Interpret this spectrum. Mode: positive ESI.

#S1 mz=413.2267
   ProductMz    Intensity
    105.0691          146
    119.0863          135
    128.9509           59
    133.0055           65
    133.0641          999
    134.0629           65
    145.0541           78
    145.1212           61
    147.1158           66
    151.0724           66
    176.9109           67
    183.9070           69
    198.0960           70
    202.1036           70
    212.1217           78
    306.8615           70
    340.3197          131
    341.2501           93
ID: Tentatively Mevastatin, CCC(C)C(=O)OC1CCC=C2C=CC(C)C(CCC3CC(O)CC(=O)O3)C21 or a related isomer (C23H34O5, [M+Na]+). A better scan would help confirm this. Confidence 0.54. Eluted at 340 s.
Candidates for C23H34O5 [M+Na]+, with the chance of each: Mevastatin, CCC(C)C(=O)OC1CCC=C2C=CC(C)C(CCC3CC(O)CC(=O)O3)C21 0.40; CCC(C)C(=O)OC1CC(C)C=C2C=CCC(CCC3CC(O)CC(=O)O3)C21 0.09; CCC(C)C(=O)OC1CC(C)C=C2C=CC(C)C(CC3CC(O)CC(=O)O3)C21 0.04; something else 0.47
Peaks: m/z 151.0724 C7H12NaO2+; m/z 145.1212 C8H17O2+; m/z 133.0641 C9H9O+; m/z 119.0863 C9H11+; m/z 105.0691 C8H9+

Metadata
MS platform: maXis
Run type: standard
Extract: methanol
Dose: 10 µM
Title: NIH Pharmacologically Active Library
